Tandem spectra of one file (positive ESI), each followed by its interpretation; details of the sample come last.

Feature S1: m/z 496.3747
55.053 Th / 2
57.069 Th / 4 <C4H9+>
60.080 Th / 9 <C3H10N+>
61.085 Th / 2
71.085 Th / 4
75.043 Th / 2
86.096 Th / 39 <C5H12N+>
104.106 Th / 100 <C5H14NO+>
105.111 Th / 8
124.999 Th / 18 <C2H6O4P+>
166.062 Th / 12 <C5H13NO3P+>
184.073 Th / 27 <C5H15NO4P+>
Assignment: Tentatively the lipid LPC O-17:0 (C25H54NO6P, [M+H]+). tR 4.0 min.

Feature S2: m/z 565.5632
57.032 Th / 3
57.071 Th / 7 <C4H9+>
61.078 Th / 4
62.077 Th / 4
71.083 Th / 3
72.088 Th / 5
81.072 Th / 2
97.063 Th / 3
120.995 Th / 3
268.265 Th / 2
281.298 Th / 14
282.279 Th / 100 <C18H36NO+>
283.281 Th / 30
284.282 Th / 4
284.300 Th / 2
299.305 Th / 4
309.325 Th / 9 <C20H41N2+>
310.309 Th / 80 <C20H40NO+>
311.312 Th / 32
312.320 Th / 3
327.342 Th / 5
522.406 Th / 2
Assignment: [M+H]+ of C36H72N2O2; probably N-[2-(hexadecanoylamino)ethyl]octadecanamide, CCCCCCCCCCCCCCCCCC(=O)NCCNC(=O)CCCCCCCCCCCCCCC or a near isomer. This scan alone may not settle the call. tR 4.9 min.
Candidates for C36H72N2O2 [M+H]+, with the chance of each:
- N-[2-(hexadecanoylamino)ethyl]octadecanamide, CCCCCCCCCCCCCCCCCC(=O)NCCNC(=O)CCCCCCCCCCCCCCC: 0.73
- something else: 0.27

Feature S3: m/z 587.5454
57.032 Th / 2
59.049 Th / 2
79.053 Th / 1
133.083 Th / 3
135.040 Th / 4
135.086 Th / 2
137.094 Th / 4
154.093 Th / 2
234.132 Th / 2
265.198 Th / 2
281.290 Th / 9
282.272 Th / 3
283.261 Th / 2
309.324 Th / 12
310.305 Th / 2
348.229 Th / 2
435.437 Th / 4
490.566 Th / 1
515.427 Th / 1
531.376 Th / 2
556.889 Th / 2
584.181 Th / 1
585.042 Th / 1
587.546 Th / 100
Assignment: The ion is C36H72N2NaO2+. Another ion of the same compound would help confirm this. tR 4.9 min.

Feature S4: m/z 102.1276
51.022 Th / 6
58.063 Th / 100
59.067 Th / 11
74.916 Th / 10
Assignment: The ion is C6H16N+. This scan alone may not settle the call. Much of the strong signal is not assigned to this ion. tR 4.4 min.

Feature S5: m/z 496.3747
57.070 Th / 7 <C4H9+>
60.080 Th / 5 <C3H10N+>
71.072 Th / 4
71.084 Th / 3
86.097 Th / 27 <C5H12N+>
87.098 Th / 3
98.981 Th / 3
104.107 Th / 100 <C5H14NO+>
105.109 Th / 6
118.087 Th / 6 <C5H12NO2+>
125.000 Th / 17 <C2H6O4P+>
126.002 Th / 2
166.065 Th / 5
184.072 Th / 25 <C5H15NO4P+>
185.079 Th / 4
Assignment: Tentatively the lipid LPC O-17:0 (C25H54NO6P, [M+H]+). tR 4.0 min.

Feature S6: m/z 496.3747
57.032 Th / 2
57.070 Th / 8 <C4H9+>
60.080 Th / 12 <C3H10N+>
71.079 Th / 3
85.100 Th / 3
86.096 Th / 38 <C5H12N+>
87.104 Th / 3
98.983 Th / 2
104.107 Th / 100 <C5H14NO+>
105.110 Th / 5
125.001 Th / 10
166.060 Th / 10
184.073 Th / 28 <C5H15NO4P+>
Assignment: Likely the lipid LPC O-17:0 (C25H54NO6P, [M+H]+). tR 4.1 min.

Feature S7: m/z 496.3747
57.069 Th / 5 <C4H9+>
60.080 Th / 8 <C3H10N+>
71.086 Th / 4
86.097 Th / 23 <C5H12N+>
87.042 Th / 2
104.107 Th / 100 <C5H14NO+>
105.110 Th / 8
115.094 Th / 3
125.000 Th / 23 <C2H6O4P+>
166.062 Th / 5 <C5H13NO3P+>
167.066 Th / 2
184.074 Th / 20
Assignment: Likely the lipid LPC O-17:0 (C25H54NO6P, [M+H]+). tR 4.2 min.

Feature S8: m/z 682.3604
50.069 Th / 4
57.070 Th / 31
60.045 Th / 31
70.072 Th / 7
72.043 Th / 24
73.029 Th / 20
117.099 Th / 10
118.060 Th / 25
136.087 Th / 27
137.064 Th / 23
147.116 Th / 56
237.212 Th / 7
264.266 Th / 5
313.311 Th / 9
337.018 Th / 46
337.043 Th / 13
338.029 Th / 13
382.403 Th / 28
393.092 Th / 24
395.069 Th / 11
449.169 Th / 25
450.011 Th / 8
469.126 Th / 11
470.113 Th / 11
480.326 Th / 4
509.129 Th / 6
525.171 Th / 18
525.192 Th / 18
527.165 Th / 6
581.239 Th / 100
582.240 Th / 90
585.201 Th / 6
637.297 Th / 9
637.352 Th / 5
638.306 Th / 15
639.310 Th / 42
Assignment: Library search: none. Formula: undetermined. Low-mass fragments fit 73.029 C3H5O2+, 72.043 C3H6NO+, 60.045 C2H6NO+, 57.070 C4H9+. tR 4.2 min.

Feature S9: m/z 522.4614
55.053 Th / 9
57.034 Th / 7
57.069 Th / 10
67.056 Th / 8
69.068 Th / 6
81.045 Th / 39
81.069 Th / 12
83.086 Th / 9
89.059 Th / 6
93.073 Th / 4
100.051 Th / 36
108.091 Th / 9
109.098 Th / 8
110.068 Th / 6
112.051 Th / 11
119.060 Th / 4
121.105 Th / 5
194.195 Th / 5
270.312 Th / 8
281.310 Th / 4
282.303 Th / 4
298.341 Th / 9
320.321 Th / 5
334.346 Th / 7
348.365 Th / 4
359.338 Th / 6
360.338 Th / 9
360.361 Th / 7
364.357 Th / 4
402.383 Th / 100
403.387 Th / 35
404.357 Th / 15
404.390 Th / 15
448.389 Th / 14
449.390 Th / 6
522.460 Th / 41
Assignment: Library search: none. Formula candidates: C31H60N3O3+ 0.29. Low-mass fragments fit 89.059 C4H9O2+, 83.086 C6H11+, 81.045 C4H5N2+, 57.069 C4H9+, 57.034 C3H5O+, 55.053 C4H7+. tR 4.8 min.

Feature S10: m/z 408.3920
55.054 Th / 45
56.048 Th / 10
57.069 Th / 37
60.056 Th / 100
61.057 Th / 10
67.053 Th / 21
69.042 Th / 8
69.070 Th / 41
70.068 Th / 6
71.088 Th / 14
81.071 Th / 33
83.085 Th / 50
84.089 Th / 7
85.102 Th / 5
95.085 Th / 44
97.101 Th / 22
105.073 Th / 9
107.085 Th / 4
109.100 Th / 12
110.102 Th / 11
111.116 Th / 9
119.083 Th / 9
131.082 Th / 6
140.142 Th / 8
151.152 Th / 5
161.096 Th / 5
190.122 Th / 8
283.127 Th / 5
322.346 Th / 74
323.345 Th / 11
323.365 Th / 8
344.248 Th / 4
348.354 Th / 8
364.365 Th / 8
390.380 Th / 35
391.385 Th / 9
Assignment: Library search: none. Formula candidates: C25H50N3O+ 0.38. Losses from the precursor: H2O to 390.380. Low-mass fragments fit 140.142 C9H18N+, 111.116 C8H15+, 97.101 C7H13+, 83.085 C6H11+, 69.070 C5H9+, 57.069 C4H9+, 56.048 C3H6N+, 55.054 C4H7+. tR 4.5 min.

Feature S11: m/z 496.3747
57.070 Th / 3
60.081 Th / 12 <C3H10N+>
86.097 Th / 31 <C5H12N+>
104.107 Th / 100 <C5H14NO+>
105.111 Th / 8
125.000 Th / 18 <C2H6O4P+>
166.063 Th / 10 <C5H13NO3P+>
174.121 Th / 2
184.074 Th / 30 <C5H15NO4P+>
Assignment: Tentatively the lipid LPC O-17:0 (C25H54NO6P, [M+H]+). tR 4.2 min.

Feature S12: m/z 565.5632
57.030 Th / 2
61.074 Th / 9
71.084 Th / 3
109.100 Th / 2
281.293 Th / 15 <C18H37N2+>
282.277 Th / 100 <C18H36NO+>
283.279 Th / 19
284.286 Th / 4
299.300 Th / 3
309.327 Th / 9 <C20H41N2+>
310.311 Th / 89 <C20H40NO+>
311.313 Th / 21
Assignment: [M+H]+ of C36H72N2O2; probably N-[2-(hexadecanoylamino)ethyl]octadecanamide, CCCCCCCCCCCCCCCCCC(=O)NCCNC(=O)CCCCCCCCCCCCCCC or a near isomer. tR 4.9 min.
Candidates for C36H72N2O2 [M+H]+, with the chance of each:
- N-[2-(hexadecanoylamino)ethyl]octadecanamide, CCCCCCCCCCCCCCCCCC(=O)NCCNC(=O)CCCCCCCCCCCCCCC: 0.72
- something else: 0.28

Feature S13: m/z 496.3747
57.069 Th / 4 <C4H9+>
59.049 Th / 6 <C3H7O+>
60.081 Th / 9 <C3H10N+>
75.042 Th / 2
85.101 Th / 2
86.097 Th / 35 <C5H12N+>
104.106 Th / 100 <C5H14NO+>
105.109 Th / 7
124.999 Th / 20 <C2H6O4P+>
166.061 Th / 7
184.072 Th / 18 <C5H15NO4P+>
292.249 Th / 3
Assignment: Tentatively the lipid LPC O-17:0 (C25H54NO6P, [M+H]+). tR 4.3 min.

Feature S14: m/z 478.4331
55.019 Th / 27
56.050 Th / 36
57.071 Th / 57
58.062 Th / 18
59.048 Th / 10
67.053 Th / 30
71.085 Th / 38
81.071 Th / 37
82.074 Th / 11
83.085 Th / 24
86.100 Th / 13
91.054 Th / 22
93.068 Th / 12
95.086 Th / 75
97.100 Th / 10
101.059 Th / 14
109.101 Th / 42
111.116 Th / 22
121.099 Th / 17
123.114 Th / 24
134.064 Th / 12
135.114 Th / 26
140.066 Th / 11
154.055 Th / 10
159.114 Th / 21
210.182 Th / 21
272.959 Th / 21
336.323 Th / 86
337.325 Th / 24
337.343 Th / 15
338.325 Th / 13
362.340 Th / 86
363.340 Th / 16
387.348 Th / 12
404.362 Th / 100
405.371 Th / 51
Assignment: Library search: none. Formula: undetermined. Low-mass fragments fit 111.116 C8H15+, 97.100 C7H13+, 95.086 C7H11+, 83.085 C6H11+, 81.071 C6H9+, 71.085 C5H11+, 59.048 C3H7O+, 57.071 C4H9+, 56.050 C3H6N+, 55.019 C3H3O+. tR 4.5 min.

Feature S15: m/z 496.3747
57.069 Th / 7 <C4H9+>
60.081 Th / 9 <C3H10N+>
71.083 Th / 6
75.045 Th / 3
85.099 Th / 3
86.096 Th / 39 <C5H12N+>
104.106 Th / 100 <C5H14NO+>
105.109 Th / 3
118.087 Th / 2
124.999 Th / 23 <C2H6O4P+>
166.064 Th / 5
184.074 Th / 27
Assignment: Tentatively the lipid LPC O-17:0 (C25H54NO6P, [M+H]+). tR 4.1 min.

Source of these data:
Study organism: Marine sponges, algae and tunicates
Study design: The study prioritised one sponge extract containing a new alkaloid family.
Method: UPLC-QTOF MS/MS, Agilent 6545
Extract: n-BuOH partition of EtOH extract
Material: marine sponge n-BuOH extract
Dataset: Marine Specimens Lab
